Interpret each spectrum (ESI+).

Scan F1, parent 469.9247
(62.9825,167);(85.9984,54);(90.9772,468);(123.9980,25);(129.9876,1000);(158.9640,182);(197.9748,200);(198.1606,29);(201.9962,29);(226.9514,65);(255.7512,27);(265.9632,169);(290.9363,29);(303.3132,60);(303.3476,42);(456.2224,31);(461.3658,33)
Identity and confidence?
Likely inorganic or metal-containing ion. RT 12.6 min.

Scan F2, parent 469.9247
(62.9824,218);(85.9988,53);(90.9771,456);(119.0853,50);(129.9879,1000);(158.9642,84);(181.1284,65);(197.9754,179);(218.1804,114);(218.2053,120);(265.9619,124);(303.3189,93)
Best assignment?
Likely inorganic or metal-containing ion. RT 12.2 min.

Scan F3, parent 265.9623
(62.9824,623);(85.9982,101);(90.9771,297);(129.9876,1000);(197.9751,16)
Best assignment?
Likely inorganic or metal-containing ion. RT 12.8 min.

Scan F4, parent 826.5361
(59.0010,57);(59.0045,50);(59.8954,51);(67.0548,129) <C5H7+>;(69.0704,64) <C5H9+>;(81.0706,84) <C6H9+>;(86.0970,667) <C5H12N+>;(91.0548,120) <C7H7+>;(95.0859,88) <C7H11+>;(118.0069,67);(125.0001,60);(146.9819,1000) <C2H5NaO4P+>;(184.0730,170);(287.9191,64);(303.3220,128);(339.7235,56);(530.7966,66);(536.3727,60);(570.2361,59);(621.4818,82);(643.4684,816) <C34H69NaO7P+>;(684.8434,63);(722.9188,68);(824.4153,69)
What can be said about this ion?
C46H78NNaO8P+; most likely C46H78NO8P as [M+Na]+. No structure assigned. RT 13.1 min.

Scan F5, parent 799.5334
(57.0341,30) <C3H5O+>;(57.0706,56) <C4H9+>;(61.0291,92) <C2H5O2+>;(67.0548,25) <C5H7+>;(69.0341,53) <C4H5O+>;(69.0705,19) <C5H9+>;(71.0861,44) <C5H11+>;(73.0290,64) <C3H5O2+>;(81.0342,24) <C5H5O+>;(81.0703,40) <C6H9+>;(83.0863,28) <C6H11+>;(85.0289,85) <C4H5O2+>;(85.1014,16) <C6H13+>;(91.0394,81) <C3H7O3+>;(91.0544,16) <C7H7+>;(93.0702,30) <C7H9+>;(95.0859,58) <C7H11+>;(97.0288,68) <C5H5O2+>;(97.1014,16) <C7H13+>;(101.0240,30) <C4H5O3+>;(102.9485,13);(109.1010,25) <C8H13+>;(109.1413,14);(119.0856,22) <C9H11+>;(123.1174,25) <C9H15+>;(127.0398,22) <C6H7O3+>;(184.0736,45) <C9H12O4+•>;(185.0427,21) <C6H10NaO5+>;(239.2358,17);(243.0843,34) <C9H16NaO6+>;(303.3133,25);(313.2745,42) <C19H37O3+>;(497.3090,367) <C25H46NaO8+>;(543.2930,193) <C29H44NaO8+>;(799.5326,1000) <C45H76NaO10+ (precursor)>
Annotation?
C45H76NaO10+; most likely C45H76O10 as [M+Na]+. No structure assigned. RT 12.4 min.

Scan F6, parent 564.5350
(55.0549,142) <C4H7+>;(56.0502,65) <C3H6N+>;(57.0706,121) <C4H9+>;(60.0451,543) <C2H6NO+>;(67.0549,267) <C5H7+>;(69.0705,299) <C5H9+>;(70.0657,51) <C4H8N+>;(71.0861,77) <C5H11+>;(79.0548,199) <C6H7+>;(81.0704,309) <C6H9+>;(83.0861,218) <C6H11+>;(85.1017,37);(93.0703,223) <C7H9+>;(95.0860,301) <C7H11+>;(96.0812,41) <C6H10N+>;(97.0652,40) <C6H9O+>;(97.1016,173) <C7H13+>;(100.0761,44) <C5H10NO+>;(107.0858,175) <C8H11+>;(109.1015,150) <C8H13+>;(111.0808,29);(111.1171,75) <C8H15+>;(114.0915,43) <C6H12NO+>;(121.1014,292) <C9H13+>;(123.1169,57) <C9H15+>;(135.1169,182) <C10H15+>;(149.1325,63) <C11H17+>;(191.1794,77) <C14H23+>;(209.1903,38);(226.2166,135) <C14H28NO+>;(303.3041,38);(320.3310,332);(338.3415,543);(356.3522,37);(528.5140,97) <C36H66NO+>;(546.5241,1000)
What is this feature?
Composition C36H70NO3+; not identified further. Class: Sphingolipids. RT 12.2 min.

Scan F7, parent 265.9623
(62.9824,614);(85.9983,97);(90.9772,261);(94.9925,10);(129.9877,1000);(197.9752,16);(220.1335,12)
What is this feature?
Likely inorganic or metal-containing ion. RT 12.2 min.

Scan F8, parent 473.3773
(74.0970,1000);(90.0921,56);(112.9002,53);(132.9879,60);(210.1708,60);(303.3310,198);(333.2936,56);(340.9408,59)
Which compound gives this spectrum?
Tentative formulas, best first: C26H53N2O3S+ (score 0.27, explains 51%). By mass alone: 90.0921 C4H12NO+, 74.0970 C4H12N+. RT 12.9 min.

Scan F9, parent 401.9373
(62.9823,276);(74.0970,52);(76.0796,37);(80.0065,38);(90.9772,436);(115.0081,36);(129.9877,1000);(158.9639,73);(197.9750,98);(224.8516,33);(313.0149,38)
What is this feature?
Likely inorganic or metal-containing ion. RT 12.4 min.

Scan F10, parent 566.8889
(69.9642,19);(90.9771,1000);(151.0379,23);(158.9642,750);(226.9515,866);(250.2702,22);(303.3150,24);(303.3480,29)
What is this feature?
Likely inorganic or metal-containing ion. RT 13.0 min.

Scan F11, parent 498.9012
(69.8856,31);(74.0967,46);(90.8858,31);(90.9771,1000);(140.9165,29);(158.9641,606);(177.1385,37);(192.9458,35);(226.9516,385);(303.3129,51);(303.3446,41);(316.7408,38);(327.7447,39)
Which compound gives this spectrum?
Reads as salt cluster ion (C7H3O10F6Na6+). RT 12.5 min.

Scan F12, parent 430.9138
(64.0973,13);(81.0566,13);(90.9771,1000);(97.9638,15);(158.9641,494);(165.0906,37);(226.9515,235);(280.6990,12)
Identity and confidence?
Reads as salt cluster ion (C6H6O12Na7+). RT 12.4 min.

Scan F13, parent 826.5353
(67.0547,105) <C5H7+>;(71.0733,61);(74.0972,65) <C4H12N+>;(79.0546,89) <C6H7+>;(81.0702,115) <C6H9+>;(86.0969,568) <C5H12N+>;(91.0544,87) <C7H7+>;(93.0701,113) <C7H9+>;(95.0856,108) <C7H11+>;(121.1009,59) <C9H13+>;(125.0001,53);(133.1004,65);(146.9818,1000) <C2H5NaO4P+>;(147.1161,58);(184.0733,221);(303.3408,139);(463.2258,50) <C25H36O6P+>;(591.4633,58);(621.4911,66) <C41H65O4+>;(643.4700,608);(671.5234,61);(767.4606,65);(826.5444,61) <C46H78NNaO8P+ (precursor)>
Identity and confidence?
C46H78NNaO8P+; most likely C46H78NO8P as [M+Na]+. No structure assigned. Class: Glycerophospholipids. RT 12.4 min.

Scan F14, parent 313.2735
(55.0548,76) <C4H7+>;(57.0342,358) <C3H5O+>;(57.0706,1000) <C4H9+>;(67.0548,112) <C5H7+>;(69.0704,162) <C5H9+>;(71.0861,741) <C5H11+>;(81.0703,193) <C6H9+>;(83.0860,209) <C6H11+>;(85.1017,446) <C6H13+>;(89.0598,60);(95.0859,358) <C7H11+>;(97.1014,122) <C7H13+>;(99.1170,36);(109.1013,153) <C8H13+>;(123.1168,51) <C9H15+>;(172.1874,36);(226.7962,34);(257.2478,60) <C16H33O2+>;(303.3192,97);(313.2736,472) <C19H37O3+ (precursor)>
Which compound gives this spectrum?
Likely the lipid MG 16:0 (C19H38O4, [M+H-H2O]+). RT 12.3 min.

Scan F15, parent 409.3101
(53.9471,34);(57.0706,1000) <C4H9+>;(233.1543,46) <C15H21O2+>;(233.1904,55) <C16H25O+>;(241.1216,154);(247.2057,115) <C17H27O+>;(296.2141,71);(297.1849,130) <C20H25O2+>;(303.3233,126);(353.2510,196);(381.3162,84) <C27H41O+>;(409.3096,428) <C28H41O2+ (precursor)>
What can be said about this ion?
C28H41O2+; most likely C28H40O2 as [M+H]+. No structure assigned. RT 12.8 min.
Ranked candidates for C28H40O2 [M+H]+: CC(C)(C)C1=CC(=C2C=C(C(C)(C)C)C(=O)C(C(C)(C)C)=C2)C=C(C(C)(C)C)C1=O: 48%; CC(C)(C)C1=CC(=C2C=C(C(C)(C)C)C=C(C(C)(C)C)C2=O)C(=O)C(C(C)(C)C)=C1: 8%; CC(C)(C)C1=CC(=O)C=C(C(C)(C)C)C1=C1C(C(C)(C)C)=CC(=O)C=C1C(C)(C)C: 5%; CC(C)(C)C1=CC(=C2C=C(C(C)(C)C)C(=O)C(C(C)(C)C)=C2)C(=O)C(C(C)(C)C)=C1: 5%; CC(C)CC1=CC(=C2C=C(C(C)(C)C)C(=O)C(C(C)(C)C)=C2)C=C(CC(C)C)C1=O: 4%; none of these: 30%

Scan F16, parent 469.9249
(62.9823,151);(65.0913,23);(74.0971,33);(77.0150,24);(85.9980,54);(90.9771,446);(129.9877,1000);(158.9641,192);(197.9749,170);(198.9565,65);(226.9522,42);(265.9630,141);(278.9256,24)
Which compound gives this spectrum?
Likely inorganic or metal-containing ion. RT 13.0 min.

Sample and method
Source given for the study: environmental samples
Acquired on: Q Exactive HF
Preparation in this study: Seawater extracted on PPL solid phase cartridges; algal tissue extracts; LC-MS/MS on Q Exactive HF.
Sample metadata: material: algal tissue extract; setting: kelp forest site 2
Data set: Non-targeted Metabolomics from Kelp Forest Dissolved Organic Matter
